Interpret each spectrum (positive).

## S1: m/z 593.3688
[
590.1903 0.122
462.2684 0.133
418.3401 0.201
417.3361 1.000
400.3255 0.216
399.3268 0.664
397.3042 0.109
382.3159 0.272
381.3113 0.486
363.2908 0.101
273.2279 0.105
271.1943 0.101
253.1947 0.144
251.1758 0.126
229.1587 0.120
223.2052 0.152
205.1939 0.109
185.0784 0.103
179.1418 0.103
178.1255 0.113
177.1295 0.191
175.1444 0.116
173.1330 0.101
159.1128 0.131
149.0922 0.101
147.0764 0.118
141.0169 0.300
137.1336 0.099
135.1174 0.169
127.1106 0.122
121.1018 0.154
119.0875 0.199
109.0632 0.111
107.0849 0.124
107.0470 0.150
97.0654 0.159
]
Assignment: Ion formula probably C33H53O9+. A better scan would help confirm this. RT = 2.8 min

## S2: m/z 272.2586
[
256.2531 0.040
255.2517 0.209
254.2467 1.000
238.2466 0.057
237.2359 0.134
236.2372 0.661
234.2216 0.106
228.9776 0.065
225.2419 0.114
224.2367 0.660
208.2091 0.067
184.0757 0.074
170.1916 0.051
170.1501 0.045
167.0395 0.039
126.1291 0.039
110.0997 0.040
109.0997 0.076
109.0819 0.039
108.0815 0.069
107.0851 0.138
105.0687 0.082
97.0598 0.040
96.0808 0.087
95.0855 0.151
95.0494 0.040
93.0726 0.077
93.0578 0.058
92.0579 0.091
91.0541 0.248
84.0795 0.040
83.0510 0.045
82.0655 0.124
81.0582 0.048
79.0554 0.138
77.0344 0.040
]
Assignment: A weak lead: SPB 16:1;O2, C16H33NO2, [M+H]+. Confidence 0.64. RT = 2.9 min.
Peak formulas, by exact mass: 82.0655 = C5H8N+; 91.0541 = C7H7+; 95.0494 = C6H7O+; 95.0855 = C7H11+; 96.0808 = C6H10N+; 105.0687 = C8H9+; 107.0851 = C8H11+; 108.0815 = C7H10N+; 224.2367 = C15H30N+ (CH4O2 lost); 236.2372 = C16H30N+ (2 H2O lost); 254.2467 = C16H32NO+ (H2O lost)

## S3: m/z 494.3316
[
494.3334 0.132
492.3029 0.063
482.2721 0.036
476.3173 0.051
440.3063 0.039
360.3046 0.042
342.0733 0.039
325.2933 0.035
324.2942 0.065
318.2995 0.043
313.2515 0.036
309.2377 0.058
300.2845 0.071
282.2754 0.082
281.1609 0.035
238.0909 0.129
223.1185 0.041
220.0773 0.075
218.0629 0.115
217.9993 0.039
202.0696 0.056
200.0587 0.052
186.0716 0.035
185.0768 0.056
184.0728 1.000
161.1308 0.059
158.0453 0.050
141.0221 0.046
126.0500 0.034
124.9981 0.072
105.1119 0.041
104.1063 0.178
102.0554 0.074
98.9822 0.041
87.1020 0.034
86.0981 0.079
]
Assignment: Low-mass fragments fit 104.1063 C5H14NO+, 102.0554 C4H8NO2+. Often a marker: 104.1063 (choline); isomers are possible. RT = 3.0 min

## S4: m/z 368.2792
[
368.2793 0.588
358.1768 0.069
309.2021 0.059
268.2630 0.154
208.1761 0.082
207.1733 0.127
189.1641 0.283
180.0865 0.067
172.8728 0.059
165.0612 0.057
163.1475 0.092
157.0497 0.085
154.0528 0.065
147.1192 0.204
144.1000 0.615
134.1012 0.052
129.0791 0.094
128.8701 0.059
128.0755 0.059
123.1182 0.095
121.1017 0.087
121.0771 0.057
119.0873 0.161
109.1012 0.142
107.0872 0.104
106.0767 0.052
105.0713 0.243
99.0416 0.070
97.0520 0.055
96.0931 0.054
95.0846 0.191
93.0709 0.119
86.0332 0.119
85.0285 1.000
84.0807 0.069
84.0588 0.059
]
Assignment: Composition C21H38NO4+; not identified further. A better scan would help confirm this. Confidence 0.98. RT = 3.0 min.
Peak formulas, by exact mass: 84.0807 = C5H10N+; 85.0285 = C4H5O2+; 95.0846 = C7H11+; 109.1012 = C8H13+; 121.1017 = C9H13+; 157.0497 = C7H9O4+; 163.1475 = C12H19+; 189.1641 = C14H21+; 207.1733 = C14H23O+; 268.2630 = C17H34NO+; 368.2793 = C21H38NO4+ (precursor)

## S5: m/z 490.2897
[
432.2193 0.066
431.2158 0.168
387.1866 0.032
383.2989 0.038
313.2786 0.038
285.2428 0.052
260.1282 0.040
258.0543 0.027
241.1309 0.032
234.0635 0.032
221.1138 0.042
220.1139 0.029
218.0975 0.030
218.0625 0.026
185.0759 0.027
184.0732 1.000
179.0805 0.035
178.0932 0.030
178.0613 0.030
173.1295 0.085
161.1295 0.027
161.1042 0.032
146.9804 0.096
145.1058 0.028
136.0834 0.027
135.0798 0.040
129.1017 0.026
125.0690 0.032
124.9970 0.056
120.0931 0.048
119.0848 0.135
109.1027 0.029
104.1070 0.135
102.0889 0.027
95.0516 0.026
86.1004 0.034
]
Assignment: Ion formula probably C22H46NNaO7P+. Confidence 0.70. RT = 3.1 min.
Peak formulas, by exact mass: 104.1070 = C5H14NO+; 119.0848 = C9H11+; 135.0798 = C9H11O+; 285.2428 = C17H33O3+; 431.2158 = C19H37NaO7P+ (C3H9N lost)

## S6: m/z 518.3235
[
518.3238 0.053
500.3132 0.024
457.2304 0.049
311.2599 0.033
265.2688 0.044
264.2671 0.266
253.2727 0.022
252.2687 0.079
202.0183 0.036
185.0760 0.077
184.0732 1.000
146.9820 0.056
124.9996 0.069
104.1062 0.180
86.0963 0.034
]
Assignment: Probably LPC 18:3, C26H48NO7P, as [M+H]+. Confidence 0.72. RT = 3.1 min.
Peak formulas, by exact mass: 104.1062 = C5H14NO+; 124.9996 = C2H6O4P+; 184.0732 = C5H15NO4P+; 252.2687 = C17H34N+; 264.2671 = C18H34N+; 518.3238 = C26H49NO7P+ (precursor)

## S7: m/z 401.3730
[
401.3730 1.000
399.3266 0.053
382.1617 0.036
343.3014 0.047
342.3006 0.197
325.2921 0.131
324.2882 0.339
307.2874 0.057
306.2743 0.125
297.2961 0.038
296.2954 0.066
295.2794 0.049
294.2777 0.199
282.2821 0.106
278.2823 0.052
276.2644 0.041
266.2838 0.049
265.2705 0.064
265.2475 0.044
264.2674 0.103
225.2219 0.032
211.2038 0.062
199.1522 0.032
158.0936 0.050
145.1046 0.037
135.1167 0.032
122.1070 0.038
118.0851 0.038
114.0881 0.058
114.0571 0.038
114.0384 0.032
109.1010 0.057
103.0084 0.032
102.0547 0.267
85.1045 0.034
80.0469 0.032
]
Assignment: Neutral losses: C3H9N to 342.3006. Low-mass fragments fit 135.1167 C10H15+, 109.1010 C8H13+, 102.0547 C4H8NO2+. Candidate ion formulas, none certain: C23H49N2O3+ 0.21. RT = 3.4 min

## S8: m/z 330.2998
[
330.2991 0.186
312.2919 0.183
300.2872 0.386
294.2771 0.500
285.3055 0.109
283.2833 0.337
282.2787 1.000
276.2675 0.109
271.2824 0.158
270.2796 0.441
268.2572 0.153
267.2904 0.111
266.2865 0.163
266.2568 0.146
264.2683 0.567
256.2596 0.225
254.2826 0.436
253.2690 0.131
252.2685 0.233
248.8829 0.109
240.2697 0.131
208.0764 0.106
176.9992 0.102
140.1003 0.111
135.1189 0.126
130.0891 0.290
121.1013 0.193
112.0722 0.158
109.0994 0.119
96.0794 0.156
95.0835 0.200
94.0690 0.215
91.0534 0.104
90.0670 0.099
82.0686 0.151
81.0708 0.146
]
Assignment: Ion formula probably C19H40NO3+. A better scan would help confirm this. RT = 3.7 min

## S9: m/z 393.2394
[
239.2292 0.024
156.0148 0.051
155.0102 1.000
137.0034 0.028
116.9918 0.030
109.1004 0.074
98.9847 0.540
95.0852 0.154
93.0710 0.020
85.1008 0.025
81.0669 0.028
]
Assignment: Composition C19H38O6P+; not identified further. Confidence 0.93. RT = 4.0 min.
Peak formulas, by exact mass: 95.0852 = C7H11+; 98.9847 = H4O4P+; 109.1004 = C8H13+; 155.0102 = C3H8O5P+

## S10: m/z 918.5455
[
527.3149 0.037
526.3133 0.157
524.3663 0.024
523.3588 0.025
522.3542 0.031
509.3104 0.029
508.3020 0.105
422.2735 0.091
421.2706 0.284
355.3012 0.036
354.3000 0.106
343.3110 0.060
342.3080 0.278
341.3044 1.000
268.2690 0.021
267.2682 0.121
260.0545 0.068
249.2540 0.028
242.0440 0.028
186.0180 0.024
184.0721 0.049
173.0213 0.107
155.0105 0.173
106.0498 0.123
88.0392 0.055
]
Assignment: Low-mass fragments fit 106.0498 C3H8NO3+, 88.0392 C3H6NO2+. RT = 4.0 min

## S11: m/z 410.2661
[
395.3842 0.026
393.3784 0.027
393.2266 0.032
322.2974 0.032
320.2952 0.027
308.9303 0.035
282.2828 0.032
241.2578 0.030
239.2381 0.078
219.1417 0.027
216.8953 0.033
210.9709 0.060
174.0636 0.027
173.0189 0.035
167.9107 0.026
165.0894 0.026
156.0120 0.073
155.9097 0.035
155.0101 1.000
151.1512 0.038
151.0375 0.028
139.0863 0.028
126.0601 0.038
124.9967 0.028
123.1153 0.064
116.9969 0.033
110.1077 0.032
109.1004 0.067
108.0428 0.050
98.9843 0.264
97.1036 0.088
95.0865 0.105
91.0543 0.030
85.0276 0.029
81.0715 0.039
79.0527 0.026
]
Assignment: Ion formula probably C19H41NO6P+. Confidence 0.89. RT = 4.1 min.
Peak formulas, by exact mass: 98.9843 = H4O4P+; 109.1004 = C8H13+; 155.0101 = C3H8O5P+
Candidates for C19H37O6P [M+NH4]+, with the chance of each: 40% CPA(16:0/0:0), CCCCCCCCCCCCCCCC(=O)OCC1COP(=O)(O)O1; 60% none of these

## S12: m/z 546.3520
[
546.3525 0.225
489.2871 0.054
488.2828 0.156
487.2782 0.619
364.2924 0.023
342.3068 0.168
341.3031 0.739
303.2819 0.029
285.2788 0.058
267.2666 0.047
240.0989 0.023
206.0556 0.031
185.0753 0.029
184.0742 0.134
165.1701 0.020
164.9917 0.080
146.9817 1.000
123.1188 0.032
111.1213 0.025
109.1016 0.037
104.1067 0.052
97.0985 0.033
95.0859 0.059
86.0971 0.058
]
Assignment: Probably LPC 18:0, C26H54NO7P, as [M+Na]+. Confidence 0.76. RT = 4.2 min.
Peak formulas, by exact mass: 86.0971 = C5H12N+; 95.0859 = C7H11+; 104.1067 = C5H14NO+; 146.9817 = C2H5NaO4P+; 164.9917 = C2H7NaO5P+; 267.2666 = C18H35O+; 285.2788 = C18H37O2+; 341.3031 = C21H41O3+; 487.2782 = C23H45NaO7P+ (C3H9N lost); 546.3525 = C26H54NNaO7P+ (precursor)

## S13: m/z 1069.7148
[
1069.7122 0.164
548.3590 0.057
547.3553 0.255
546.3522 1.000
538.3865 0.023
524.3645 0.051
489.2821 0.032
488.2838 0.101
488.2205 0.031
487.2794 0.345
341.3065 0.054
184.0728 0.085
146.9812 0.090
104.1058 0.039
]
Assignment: Composition C52H108N2NaO14P2+; not identified further. Much of the strong signal is not assigned to this ion. RT = 4.2 min

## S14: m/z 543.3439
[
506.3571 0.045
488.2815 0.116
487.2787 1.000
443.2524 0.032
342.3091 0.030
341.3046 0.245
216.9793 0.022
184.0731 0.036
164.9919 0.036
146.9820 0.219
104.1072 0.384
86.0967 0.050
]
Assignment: Low-mass fragments fit 104.1072 C5H14NO+, 86.0967 C5H12N+. Often a marker: 104.1072 (choline); isomers are possible. RT = 4.3 min

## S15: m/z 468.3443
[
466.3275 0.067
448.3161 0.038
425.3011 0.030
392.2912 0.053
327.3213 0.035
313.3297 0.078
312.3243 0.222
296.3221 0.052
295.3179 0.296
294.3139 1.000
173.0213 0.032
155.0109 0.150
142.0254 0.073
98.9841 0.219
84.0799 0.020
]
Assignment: Probably LPE O-18:0, C23H50NO6P, as [M+H]+. Confidence 0.87. RT = 4.4 min.
Peak formulas, by exact mass: 98.9841 = H4O4P+; 142.0254 = C2H9NO4P+; 155.0109 = C3H8O5P+; 294.3139 = C20H40N+; 312.3243 = C20H42NO+; 392.2912 = C20H43NO4P+ (C3H8O2 lost)

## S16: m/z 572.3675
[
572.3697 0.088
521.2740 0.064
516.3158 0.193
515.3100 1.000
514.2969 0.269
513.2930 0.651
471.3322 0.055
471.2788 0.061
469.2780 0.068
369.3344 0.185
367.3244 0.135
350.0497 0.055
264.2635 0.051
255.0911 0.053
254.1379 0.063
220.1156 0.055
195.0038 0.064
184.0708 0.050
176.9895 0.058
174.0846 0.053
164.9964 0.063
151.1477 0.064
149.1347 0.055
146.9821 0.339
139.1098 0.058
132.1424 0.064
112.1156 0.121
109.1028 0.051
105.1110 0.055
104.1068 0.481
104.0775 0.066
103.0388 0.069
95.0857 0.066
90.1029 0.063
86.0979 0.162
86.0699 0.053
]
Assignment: C28H56NNaO7P+; most likely C28H56NO7P as [M+Na]+. No structure assigned. Confidence 0.78. RT = 4.5 min.
Peak formulas, by exact mass: 95.0857 = C7H11+; 103.0388 = C4H7O3+; 104.1068 = C5H14NO+; 139.1098 = C7H16NaO+; 146.9821 = C2H5NaO4P+; 151.1477 = C11H19+; 254.1379 = C13H20NO4+; 367.3244 = C26H41N+•; 369.3344 = C23H45O3+; 513.2930 = C25H47NaO7P+ (C3H9N lost); 515.3100 = C25H49NaO7P+ (C3H7N lost); 572.3697 = C28H56NNaO7P+ (precursor)

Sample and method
Source: Mus musculus
Acquired on: impact
Genotype: ApoE knockout
Material: feces
Data set: ApoE-Knockout Mice Hypoxia Antibiotics
